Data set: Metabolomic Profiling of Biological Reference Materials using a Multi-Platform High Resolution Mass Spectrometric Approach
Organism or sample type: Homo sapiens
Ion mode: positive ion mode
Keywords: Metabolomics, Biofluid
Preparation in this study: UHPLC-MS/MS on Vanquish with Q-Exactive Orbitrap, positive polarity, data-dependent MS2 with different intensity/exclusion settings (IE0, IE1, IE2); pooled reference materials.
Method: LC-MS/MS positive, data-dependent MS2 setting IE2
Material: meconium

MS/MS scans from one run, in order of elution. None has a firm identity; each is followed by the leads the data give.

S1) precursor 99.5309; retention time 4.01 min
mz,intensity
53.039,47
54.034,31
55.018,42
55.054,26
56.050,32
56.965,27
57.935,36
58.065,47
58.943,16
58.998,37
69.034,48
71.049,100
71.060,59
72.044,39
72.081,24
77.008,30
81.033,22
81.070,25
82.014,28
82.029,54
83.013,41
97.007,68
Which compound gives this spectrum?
Formula: undetermined. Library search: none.

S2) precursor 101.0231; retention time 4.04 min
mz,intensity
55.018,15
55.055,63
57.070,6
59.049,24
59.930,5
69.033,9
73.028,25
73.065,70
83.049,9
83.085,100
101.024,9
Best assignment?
Best ion formula, uncertain: C4H5O3+. Much of the strong signal is not assigned to this ion.

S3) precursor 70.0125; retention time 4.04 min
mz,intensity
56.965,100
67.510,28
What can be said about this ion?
Reads as inorganic or metal-containing ion. A better scan would help confirm this. Confidence 0.78.

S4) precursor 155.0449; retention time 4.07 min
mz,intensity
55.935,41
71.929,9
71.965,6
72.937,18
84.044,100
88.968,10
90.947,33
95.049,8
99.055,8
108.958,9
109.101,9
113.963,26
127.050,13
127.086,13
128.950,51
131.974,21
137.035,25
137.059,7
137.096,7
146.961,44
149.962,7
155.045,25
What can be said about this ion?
Best ion formula, uncertain: C6H7N2O3+.

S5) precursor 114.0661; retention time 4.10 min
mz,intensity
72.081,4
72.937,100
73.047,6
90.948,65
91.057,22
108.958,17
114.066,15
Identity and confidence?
Composition C4H8N3O+; not identified further. A better scan would help confirm this. Much of the strong signal is not assigned to this ion.

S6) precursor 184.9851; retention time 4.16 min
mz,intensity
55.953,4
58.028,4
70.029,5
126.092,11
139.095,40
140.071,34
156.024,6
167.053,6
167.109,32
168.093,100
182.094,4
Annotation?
Formula: undetermined. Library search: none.

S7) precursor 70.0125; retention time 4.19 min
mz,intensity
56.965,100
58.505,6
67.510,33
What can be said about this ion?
Reads as inorganic or metal-containing ion. A better scan would help confirm this. Confidence 0.78.

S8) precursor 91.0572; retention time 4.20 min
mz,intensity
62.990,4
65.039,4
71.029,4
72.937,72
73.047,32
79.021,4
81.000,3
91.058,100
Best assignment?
Losses from the precursor: H2O to 73.047. Formula: undetermined. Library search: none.

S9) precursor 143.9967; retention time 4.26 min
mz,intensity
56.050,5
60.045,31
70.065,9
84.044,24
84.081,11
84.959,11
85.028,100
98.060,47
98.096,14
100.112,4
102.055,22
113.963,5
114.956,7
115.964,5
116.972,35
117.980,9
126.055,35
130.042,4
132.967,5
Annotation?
Formula: undetermined. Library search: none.

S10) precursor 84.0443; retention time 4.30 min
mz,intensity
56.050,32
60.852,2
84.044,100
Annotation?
Ion C4H6NO+, likely [M+H]+ of C4H5NO; structure open. A better scan would help confirm this. Confidence 0.83.
Assigned peaks: m/z 56.050 C3H6N+ loss of CO; m/z 84.044 C4H6NO+ (precursor)
Candidates for C4H5NO [M+H]+, with the chance of each: 3-methylideneazetidin-2-one, C=C1CNC1=O (0.07); 3-ethenylaziridin-2-one, C=CC1NC1=O (0.04); allyl isocyanate, C=CCN=C=O (0.03); something else (0.86)

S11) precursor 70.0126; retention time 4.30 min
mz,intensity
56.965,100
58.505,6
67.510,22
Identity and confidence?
Reads as inorganic or metal-containing ion. A better scan would help confirm this. Confidence 0.76.

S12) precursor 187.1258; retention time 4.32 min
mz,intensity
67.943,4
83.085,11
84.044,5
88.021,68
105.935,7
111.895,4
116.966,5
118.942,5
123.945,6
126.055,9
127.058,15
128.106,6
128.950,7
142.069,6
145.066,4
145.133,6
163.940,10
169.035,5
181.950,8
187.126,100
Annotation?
[M+H]+ of C9H18N2S; best candidate, uncertain: 3-cyclohexyl-1,1-dimethylthiourea, CN(C)C(=S)NC1CCCCC1. A better scan would help confirm this. Confidence 0.69.
Assigned peaks: m/z 83.085 C6H11+; m/z 88.021 C3H6NS+ loss of C6H13N; m/z 127.058 C7H11S+ loss of C2H8N2; m/z 142.069 C7H12NS+ loss of C2H7N; m/z 187.126 C9H19N2S+ (precursor)
Candidates for C9H18N2S [M+H]+, with the chance of each: 3-cyclohexyl-1,1-dimethylthiourea, CN(C)C(=S)NC1CCCCC1 (0.69); something else (0.31)

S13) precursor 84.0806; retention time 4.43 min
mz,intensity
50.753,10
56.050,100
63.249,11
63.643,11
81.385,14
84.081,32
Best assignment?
Ion C5H10N+, likely [M+H]+ of C5H9N; structure open. A better scan would help confirm this. Confidence 0.90.
Assigned peaks: m/z 56.050 C3H6N+ loss of C2H4; m/z 84.081 C5H10N+ (precursor)
Candidates for C5H9N [M+H]+, with the chance of each: 2-Methylbutyronitrile, CCC(C)C#N (0.12); 1-methyl-1-azaspiro[2.2]pentane, CN1CC12CC2 (0.03); something else (0.85)

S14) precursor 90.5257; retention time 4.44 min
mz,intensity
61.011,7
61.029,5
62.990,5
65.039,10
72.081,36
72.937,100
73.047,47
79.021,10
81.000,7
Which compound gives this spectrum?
Formula: undetermined. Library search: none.

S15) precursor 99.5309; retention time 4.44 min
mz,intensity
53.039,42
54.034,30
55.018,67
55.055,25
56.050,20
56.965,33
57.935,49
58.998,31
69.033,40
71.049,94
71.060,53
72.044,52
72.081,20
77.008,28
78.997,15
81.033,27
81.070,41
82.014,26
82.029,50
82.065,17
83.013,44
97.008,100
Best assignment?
Formula: undetermined. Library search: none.
